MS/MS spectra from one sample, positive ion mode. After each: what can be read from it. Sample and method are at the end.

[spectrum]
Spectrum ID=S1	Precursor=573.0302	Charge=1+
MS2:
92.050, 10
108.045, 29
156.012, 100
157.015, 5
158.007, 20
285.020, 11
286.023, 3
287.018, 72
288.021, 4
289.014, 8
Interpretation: Possibly a dimer of the ion at 287.018. Fragments with one fitting formula: 108.045 C6H6NO+, 92.050 C6H6N+. RT = 229 s

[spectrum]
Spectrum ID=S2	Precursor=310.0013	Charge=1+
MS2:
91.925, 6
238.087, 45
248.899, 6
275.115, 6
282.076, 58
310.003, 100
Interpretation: Composition C10H10ClN3NaO3S+; not identified further. This ion alone may not settle the call. RT = 230 s

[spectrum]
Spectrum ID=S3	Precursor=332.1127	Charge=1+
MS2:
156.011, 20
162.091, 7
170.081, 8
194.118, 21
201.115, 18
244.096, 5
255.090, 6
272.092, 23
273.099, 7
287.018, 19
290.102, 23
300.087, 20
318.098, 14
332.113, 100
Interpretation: Best ion formula, uncertain: C17H18NO6+. RT = 231 s.
Peak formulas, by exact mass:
162.091 = C10H12NO+
170.081 = C8H12NO3+
201.115 = C13H15NO+•
244.096 = C14H14NO3+ (C3H4O3 lost)
255.090 = C15H13NO3+•
272.092 = C15H14NO4+ (C2H4O2 lost)
273.099 = C15H15NO4+•
290.102 = C15H16NO5+ (C2H2O lost)
300.087 = C16H14NO5+ (CH4O lost)
318.098 = C16H16NO6+ (CH2 lost)
332.113 = C17H18NO6+ (precursor)

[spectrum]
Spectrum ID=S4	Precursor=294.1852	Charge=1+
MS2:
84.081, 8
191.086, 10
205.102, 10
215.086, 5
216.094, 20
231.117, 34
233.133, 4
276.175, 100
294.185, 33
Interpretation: [M+H]+ of C20H23NO, probably E-10-Hydroxyamitriptyline, CN(C)CCC=C1c2ccccc2CC(O)c2ccccc21. Likely class: Dibenzocycloheptenes. RT = 232 s.
Structure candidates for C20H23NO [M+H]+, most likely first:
74% E-10-Hydroxyamitriptyline, CN(C)CCC=C1c2ccccc2CC(O)c2ccccc21
4% CN(C)CCCC1(O)C=c2ccccc2=Cc2ccccc21
4% CN(C)CCCC1(O)c2ccccc2C=Cc2ccccc21
18% other
Peak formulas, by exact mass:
84.081 = C5H10N+
191.086 = C15H11+
205.102 = C16H13+ (C4H11NO lost)
216.094 = C17H12+•
231.117 = C18H15+ (C2H9NO lost)
276.175 = C20H22N+ (H2O lost)
294.185 = C20H24NO+ (precursor)

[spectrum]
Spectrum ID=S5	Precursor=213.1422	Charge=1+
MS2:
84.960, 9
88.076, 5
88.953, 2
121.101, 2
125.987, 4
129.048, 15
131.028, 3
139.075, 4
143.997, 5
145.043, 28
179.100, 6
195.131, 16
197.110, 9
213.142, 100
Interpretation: Fragments with one fitting formula: 121.101 C9H13+. RT = 241 s

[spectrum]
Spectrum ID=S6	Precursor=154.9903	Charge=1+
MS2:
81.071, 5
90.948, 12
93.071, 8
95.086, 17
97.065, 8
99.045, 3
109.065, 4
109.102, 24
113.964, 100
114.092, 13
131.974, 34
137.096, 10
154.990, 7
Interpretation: Reads as iron adduct ion (FeC4H7N2O+). RT = 261 s

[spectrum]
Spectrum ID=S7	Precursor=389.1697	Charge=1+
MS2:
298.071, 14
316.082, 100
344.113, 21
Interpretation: Best ion formula, uncertain: C20H25N2O6+. RT = 263 s.
Peak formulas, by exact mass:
316.082 = C16H14NO6+ (C4H11N lost)
344.113 = C18H18NO6+ (C2H7N lost)

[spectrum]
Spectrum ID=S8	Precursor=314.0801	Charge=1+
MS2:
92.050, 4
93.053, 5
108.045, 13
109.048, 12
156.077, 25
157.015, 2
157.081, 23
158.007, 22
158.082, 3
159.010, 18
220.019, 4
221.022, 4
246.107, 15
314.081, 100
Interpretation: Fragments with one fitting formula: 156.077 C6H10N3O2+, 108.045 C6H6NO+, 92.050 C6H6N+. RT = 265 s

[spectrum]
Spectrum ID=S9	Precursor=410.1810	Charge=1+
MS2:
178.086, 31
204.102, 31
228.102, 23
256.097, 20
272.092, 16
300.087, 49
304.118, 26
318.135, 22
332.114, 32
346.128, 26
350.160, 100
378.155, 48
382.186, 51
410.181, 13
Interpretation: Ion C20H28NO8+, likely [M+H]+ of C20H27NO8; structure open. RT = 265 s.
Peak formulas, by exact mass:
178.086 = C10H12NO2+
204.102 = C12H14NO2+
228.102 = C14H14NO2+
304.118 = C16H18NO5+
318.135 = C17H20NO5+ (C3H8O3 lost)
332.114 = C17H18NO6+ (C3H10O2 lost)
346.128 = C18H20NO6+ (C2H8O2 lost)
350.160 = C18H24NO6+ (C2H4O2 lost)
378.155 = C19H24NO7+ (CH4O lost)
382.186 = C19H28NO7+ (CO lost)
410.181 = C20H28NO8+ (precursor)

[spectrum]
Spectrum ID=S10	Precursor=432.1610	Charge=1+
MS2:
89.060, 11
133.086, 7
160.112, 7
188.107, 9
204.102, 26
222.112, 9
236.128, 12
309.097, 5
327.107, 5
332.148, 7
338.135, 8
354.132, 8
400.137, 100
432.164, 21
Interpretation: Best ion formula, uncertain: C20H27NNaO8+. This ion alone may not settle the call. RT = 266 s.
Peak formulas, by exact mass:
89.060 = C4H9O2+
133.086 = C6H13O3+
160.112 = C11H14N+
188.107 = C12H14NO+
204.102 = C12H14NO2+
222.112 = C12H16NO3+
236.128 = C13H18NO3+
332.148 = C16H23NNaO5+
354.132 = C18H21NNaO5+ (C2H6O3 lost)
400.137 = C19H23NNaO7+ (CH4O lost)
432.164 = C20H27NNaO8+ (precursor)

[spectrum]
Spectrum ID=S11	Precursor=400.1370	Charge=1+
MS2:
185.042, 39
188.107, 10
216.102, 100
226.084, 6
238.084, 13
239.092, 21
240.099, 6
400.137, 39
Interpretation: Ion C19H23NNaO7+, likely [M+Na]+ of C19H23NO7; structure open. RT = 272 s.
Peak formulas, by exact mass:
185.042 = C6H10NaO5+
188.107 = C12H14NO+
216.102 = C13H14NO2+
226.084 = C12H13NNaO2+
238.084 = C13H13NNaO2+
239.092 = C12H15O5+
240.099 = C13H15NNaO2+
400.137 = C19H23NNaO7+ (precursor)

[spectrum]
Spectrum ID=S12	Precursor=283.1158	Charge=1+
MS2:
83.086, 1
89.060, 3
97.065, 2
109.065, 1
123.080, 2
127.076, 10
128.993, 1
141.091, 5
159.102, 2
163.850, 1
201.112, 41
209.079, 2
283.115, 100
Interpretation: Best ion formula, uncertain: C12H20NaO6+. RT = 286 s.
Structure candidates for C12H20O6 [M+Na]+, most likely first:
10% COC1(C)CC(OC(C)=O)OC(C)C1OC(C)=O
7% 2,2-bis(acetyloxymethyl)butyl acetate, CCC(COC(C)=O)(COC(C)=O)COC(C)=O
83% other
Peak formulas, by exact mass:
89.060 = C4H9O2+
127.076 = C7H11O2+
141.091 = C8H13O2+
159.102 = C8H15O3+
201.112 = C10H17O4+ (C2H3NaO2 lost)
209.079 = C9H14NaO4+ (C3H6O2 lost)
283.115 = C12H20NaO6+ (precursor)

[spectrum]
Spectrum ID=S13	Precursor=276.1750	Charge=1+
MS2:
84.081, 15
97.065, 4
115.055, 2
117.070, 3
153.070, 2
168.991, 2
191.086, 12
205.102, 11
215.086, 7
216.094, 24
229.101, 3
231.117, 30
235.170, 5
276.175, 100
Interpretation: [M+H]+ of C20H21N, probably cyclobenzaprine, CN(C)CCC=C1c2ccccc2C=Cc2ccccc21. Likely class: Dibenzocycloheptenes. RT = 287 s.
Structure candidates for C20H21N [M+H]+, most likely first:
73% cyclobenzaprine, CN(C)CCC=C1c2ccccc2C=Cc2ccccc21
27% other
Peak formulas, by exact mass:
84.081 = C5H10N+
115.055 = C9H7+
117.070 = C9H9+
153.070 = C12H9+
191.086 = C15H11+ (C5H11N lost)
205.102 = C16H13+ (*C=C1c2ccccc2C=Cc2ccccc21)
216.094 = C17H12+•
231.117 = C18H15+ (C2H7N lost)
276.175 = C20H22N+ (precursor)

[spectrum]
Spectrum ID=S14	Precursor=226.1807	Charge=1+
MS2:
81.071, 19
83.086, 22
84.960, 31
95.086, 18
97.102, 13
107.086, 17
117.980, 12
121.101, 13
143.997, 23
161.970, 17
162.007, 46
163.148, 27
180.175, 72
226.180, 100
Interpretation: Best ion formula, uncertain: C13H24NO2+. RT = 288 s.
Peak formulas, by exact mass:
81.071 = C6H9+
83.086 = C6H11+
95.086 = C7H11+
97.102 = C7H13+
107.086 = C8H11+
121.101 = C9H13+
163.148 = C12H19+ (CH5NO2 lost)
180.175 = C12H22N+ (CH2O2 lost)
226.180 = C13H24NO2+ (precursor)

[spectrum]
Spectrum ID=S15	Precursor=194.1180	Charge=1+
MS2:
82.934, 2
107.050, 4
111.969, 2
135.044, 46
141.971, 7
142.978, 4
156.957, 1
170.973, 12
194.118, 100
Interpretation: Best ion formula, uncertain: C11H16NO2+. This spectrum alone may not be enough to confirm it. RT = 288 s.
Peak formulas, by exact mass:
107.050 = C7H7O+ (C4H9NO lost)
135.044 = C8H7O2+ (C3H9N lost)
194.118 = C11H16NO2+ (precursor)

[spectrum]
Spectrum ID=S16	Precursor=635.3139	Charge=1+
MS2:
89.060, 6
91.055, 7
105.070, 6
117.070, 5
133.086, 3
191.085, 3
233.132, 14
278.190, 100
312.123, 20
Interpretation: Fragments with one fitting formula: 117.070 C9H9+, 105.070 C8H9+, 91.055 C7H7+, 89.060 C4H9O2+. RT = 297 s

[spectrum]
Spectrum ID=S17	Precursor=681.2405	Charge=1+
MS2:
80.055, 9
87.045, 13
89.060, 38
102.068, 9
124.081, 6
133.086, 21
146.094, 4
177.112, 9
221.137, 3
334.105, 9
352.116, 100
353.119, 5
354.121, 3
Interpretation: Fragments with one fitting formula: 89.060 C4H9O2+, 87.045 C4H7O2+. RT = 298 s

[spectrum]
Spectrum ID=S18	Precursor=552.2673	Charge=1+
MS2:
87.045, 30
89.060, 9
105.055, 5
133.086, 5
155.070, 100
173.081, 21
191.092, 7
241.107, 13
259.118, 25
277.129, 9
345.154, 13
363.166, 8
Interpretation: [M+NH4]+ of C24H38O13, probably CC(O)CC(=O)OC(C)CC(=O)OC(C)CC(=O)OC(C)CC(=O)OC(C)CC(=O)OC(C)CC(=O)O. Likely class: Carboxylic acids and derivatives. RT = 307 s.
Structure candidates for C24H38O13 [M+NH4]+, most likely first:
76% CC(O)CC(=O)OC(C)CC(=O)OC(C)CC(=O)OC(C)CC(=O)OC(C)CC(=O)OC(C)CC(=O)O
24% other
Peak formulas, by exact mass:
87.045 = C4H7O2+
89.060 = C4H9O2+
105.055 = C4H9O3+
133.086 = C6H13O3+ (*C(C)OC(=O)CC(C)O)
155.070 = C8H11O3+
173.081 = C8H13O4+
191.092 = C8H15O5+
241.107 = C12H17O5+
259.118 = C12H19O6+
277.129 = C12H21O7+
345.154 = C16H25O8+
363.166 = C16H27O9+

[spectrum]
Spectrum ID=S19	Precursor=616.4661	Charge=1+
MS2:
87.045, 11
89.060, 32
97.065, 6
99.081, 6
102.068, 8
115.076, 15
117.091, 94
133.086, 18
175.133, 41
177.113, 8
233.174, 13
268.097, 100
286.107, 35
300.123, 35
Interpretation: Best ion formula, uncertain: C30H66NO11+. This scan alone may not settle the call. RT = 327 s.
Peak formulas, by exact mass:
87.045 = C4H7O2+
89.060 = C4H9O2+
97.065 = C6H9O+
99.081 = C6H11O+
115.076 = C6H11O2+
117.091 = C6H13O2+
133.086 = C6H13O3+
175.133 = C9H19O3+
177.113 = C8H17O4+

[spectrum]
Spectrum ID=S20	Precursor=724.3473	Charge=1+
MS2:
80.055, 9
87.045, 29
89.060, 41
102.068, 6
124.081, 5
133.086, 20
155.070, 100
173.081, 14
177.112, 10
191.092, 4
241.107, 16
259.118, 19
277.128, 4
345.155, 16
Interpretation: Fragments with one fitting formula: 89.060 C4H9O2+, 87.045 C4H7O2+. RT = 327 s

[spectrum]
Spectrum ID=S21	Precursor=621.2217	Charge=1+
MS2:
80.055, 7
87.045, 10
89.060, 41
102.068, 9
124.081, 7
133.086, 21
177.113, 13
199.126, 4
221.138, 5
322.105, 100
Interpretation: Ion C34H34N2NaO8+, likely [2M+Na]+ of C17H17NO4; structure open. This ion alone may not settle the call. RT = 328 s.
Peak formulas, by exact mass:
87.045 = C4H7O2+
322.105 = C17H17NNaO4+

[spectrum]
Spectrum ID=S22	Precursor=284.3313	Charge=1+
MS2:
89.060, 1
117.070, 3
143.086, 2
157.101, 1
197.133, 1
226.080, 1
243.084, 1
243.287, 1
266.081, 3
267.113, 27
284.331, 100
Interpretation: No confident match or formula. RT = 331 s

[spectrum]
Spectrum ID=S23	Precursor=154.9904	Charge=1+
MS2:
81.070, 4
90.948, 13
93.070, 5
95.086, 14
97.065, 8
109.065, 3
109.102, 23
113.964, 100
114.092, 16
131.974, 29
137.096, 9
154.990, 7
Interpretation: Reads as iron adduct ion (FeC4H7N2O+). RT = 331 s

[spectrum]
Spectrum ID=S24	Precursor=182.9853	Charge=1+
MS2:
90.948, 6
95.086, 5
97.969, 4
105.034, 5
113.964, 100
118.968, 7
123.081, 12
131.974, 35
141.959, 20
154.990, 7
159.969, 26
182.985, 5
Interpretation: Likely inorganic or metal-containing ion. This scan alone may not settle the call. RT = 336 s

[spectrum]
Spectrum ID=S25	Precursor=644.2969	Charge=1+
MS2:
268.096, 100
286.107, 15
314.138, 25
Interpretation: Composition C36H42N3O8+; not identified further. This ion alone may not settle the call. RT = 339 s.
Peak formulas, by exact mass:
268.096 = C16H14NO3+
286.107 = C16H16NO4+
314.138 = C18H20NO4+

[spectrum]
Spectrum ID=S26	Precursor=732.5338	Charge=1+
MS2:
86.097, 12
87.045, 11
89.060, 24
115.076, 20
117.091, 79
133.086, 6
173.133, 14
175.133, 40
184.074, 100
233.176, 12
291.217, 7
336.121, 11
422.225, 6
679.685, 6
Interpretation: Fragments with one fitting formula: 173.133 C13H17+, 117.091 C6H13O2+, 115.076 C6H11O2+, 89.060 C4H9O2+, 87.045 C4H7O2+, 86.097 C5H12N+. RT = 344 s

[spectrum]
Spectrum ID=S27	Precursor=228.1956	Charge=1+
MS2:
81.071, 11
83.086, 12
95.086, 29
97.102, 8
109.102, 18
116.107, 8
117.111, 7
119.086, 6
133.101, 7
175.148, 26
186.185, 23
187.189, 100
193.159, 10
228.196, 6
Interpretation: Ion C13H26NO2+, likely [M+H]+ of C13H25NO2; structure open. RT = 346 s.
Peak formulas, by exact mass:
81.071 = C6H9+
83.086 = C6H11+
95.086 = C7H11+
97.102 = C7H13+
109.102 = C8H13+
116.107 = C6H14NO+
119.086 = C9H11+
133.101 = C10H13+ (C3H13NO2 lost)
175.148 = C13H19+ (2 H2O + NH3 lost)
186.185 = C11H24NO+ (C2H2O lost)
193.159 = C13H21O+ (H2O + NH3 lost)
228.196 = C13H26NO2+ (precursor)

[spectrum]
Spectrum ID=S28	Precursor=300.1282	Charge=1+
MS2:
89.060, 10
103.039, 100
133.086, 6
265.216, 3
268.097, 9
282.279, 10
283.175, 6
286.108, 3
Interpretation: Formula candidates: C10H22NO9+ 0.35. Fragments with one fitting formula: 103.039 C4H7O3+, 89.060 C4H9O2+. RT = 350 s

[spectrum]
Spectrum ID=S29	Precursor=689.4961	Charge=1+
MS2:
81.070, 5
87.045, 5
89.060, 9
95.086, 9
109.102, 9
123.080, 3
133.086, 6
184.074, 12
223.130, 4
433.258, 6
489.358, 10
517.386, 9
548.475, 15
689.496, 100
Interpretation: Fragments with one fitting formula: 109.102 C8H13+, 95.086 C7H11+, 89.060 C4H9O2+, 87.045 C4H7O2+, 81.070 C6H9+. RT = 353 s

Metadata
Mass spectrometer: Q Exactive
Study design: The design appears to include several culture groups (coded 1, 2 and C) with blanks and a pooled QC.
Preparation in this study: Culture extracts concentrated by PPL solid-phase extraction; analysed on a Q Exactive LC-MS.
Run type: pooled QC
Title: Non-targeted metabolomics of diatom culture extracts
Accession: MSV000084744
